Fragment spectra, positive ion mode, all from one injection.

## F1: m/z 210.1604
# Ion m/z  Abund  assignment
80.948  17
122.097  9  C8H12N+ (C3H8N2O lost)
135.092  8  C8H11N2+ (C3H9NO lost)
147.092  12  C9H11N2+ (C2H9NO lost)
148.100  9
149.108  15  C9H13N2+ (C2H7NO lost)
151.039  9
192.150  100  C11H18N3+ (H2O lost)
193.134  8  C11H17N2O+ (NH3 lost)
193.153  11
Result: Ion formula probably C11H20N3O+. Estimated probability 0.79. Observed at 0.7 min.

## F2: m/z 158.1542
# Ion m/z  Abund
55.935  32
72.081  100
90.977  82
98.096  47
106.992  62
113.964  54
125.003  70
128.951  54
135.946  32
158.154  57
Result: Likely formula C9H19NO ([M+H]+, ion C9H20NO+). Much of the strong signal is not assigned to this ion. Observed at 3.5 min.

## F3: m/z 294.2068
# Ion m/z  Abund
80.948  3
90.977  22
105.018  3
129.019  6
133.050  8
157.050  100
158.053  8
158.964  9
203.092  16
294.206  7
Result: Ion formula probably C17H28NO3+. The call may need more than this one scan. Much of the strong signal is not assigned to this ion. Observed at 3.6 min.

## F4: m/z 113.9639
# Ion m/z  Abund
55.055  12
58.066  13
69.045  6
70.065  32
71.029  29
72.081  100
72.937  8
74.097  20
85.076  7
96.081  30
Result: No annotation. Observed at 4.6 min.

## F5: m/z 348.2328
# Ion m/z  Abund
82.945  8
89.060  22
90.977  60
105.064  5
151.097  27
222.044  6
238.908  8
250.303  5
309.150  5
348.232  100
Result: By mass alone: 89.060 C4H9O2+. Often a marker: 89.060 (polyethylene glycol unit); isomers are possible. Observed at 6.5 min.

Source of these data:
Source: Homo sapiens
Instrument: Q Exactive
Sample: material: serum
Title: U19 T1000 Serum Untargeted Metabolomics
